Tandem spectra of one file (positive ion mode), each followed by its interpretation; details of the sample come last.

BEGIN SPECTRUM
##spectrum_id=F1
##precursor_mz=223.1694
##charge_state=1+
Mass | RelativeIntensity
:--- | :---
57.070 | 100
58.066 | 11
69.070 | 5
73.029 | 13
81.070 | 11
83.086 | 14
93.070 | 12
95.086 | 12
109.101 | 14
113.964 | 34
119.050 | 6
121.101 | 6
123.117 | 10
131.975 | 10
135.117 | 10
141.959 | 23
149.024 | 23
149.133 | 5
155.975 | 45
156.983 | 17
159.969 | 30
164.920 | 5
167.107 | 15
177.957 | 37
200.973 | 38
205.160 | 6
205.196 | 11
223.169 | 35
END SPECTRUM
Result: Ion C14H23O2+, likely [M+H]+ of C14H22O2; structure open. Some main peaks are unassigned, so the spectrum may be mixed. tR 240 s.

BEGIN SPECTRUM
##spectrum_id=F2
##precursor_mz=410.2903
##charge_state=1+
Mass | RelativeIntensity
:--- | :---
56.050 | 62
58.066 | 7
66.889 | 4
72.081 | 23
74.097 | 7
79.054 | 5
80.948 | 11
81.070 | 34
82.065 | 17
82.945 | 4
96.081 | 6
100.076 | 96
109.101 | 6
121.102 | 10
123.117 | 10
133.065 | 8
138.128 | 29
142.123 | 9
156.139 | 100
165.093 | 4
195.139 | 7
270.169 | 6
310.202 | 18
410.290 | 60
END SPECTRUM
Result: Best ion formula, uncertain: C23H40NO5+. tR 241 s.
Annotated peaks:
56.050: C3H6N+
58.066: C3H8N+
72.081: C4H10N+
74.097: C4H12N+
79.054: C6H7+
81.070: C6H9+
82.065: C5H8N+
96.081: C6H10N+
100.076: C5H10NO+
109.101: C8H13+
121.102: C9H13+
123.117: C9H15+
133.065: C9H9O+
138.128: C9H16N+
142.123: C8H16NO+
156.139: C9H18NO+
195.139: C12H19O2+
310.202: C17H28NO4+ (loss of C6H12O)
410.290: precursor

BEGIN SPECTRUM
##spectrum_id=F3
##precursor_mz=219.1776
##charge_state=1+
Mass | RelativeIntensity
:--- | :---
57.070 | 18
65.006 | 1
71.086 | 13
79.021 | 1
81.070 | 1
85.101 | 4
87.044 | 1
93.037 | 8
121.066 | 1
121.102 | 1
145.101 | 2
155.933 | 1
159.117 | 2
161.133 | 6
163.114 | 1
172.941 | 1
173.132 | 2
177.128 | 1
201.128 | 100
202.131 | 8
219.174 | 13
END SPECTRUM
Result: The ion is C12H27OS+. A better scan would help confirm this. tR 241 s.

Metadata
Source given for the study: environmental samples
MS platform: Q Exactive
Preparation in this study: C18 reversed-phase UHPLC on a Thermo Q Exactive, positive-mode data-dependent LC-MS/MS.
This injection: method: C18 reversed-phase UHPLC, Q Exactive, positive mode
Project: EMP 500 Metabolomics
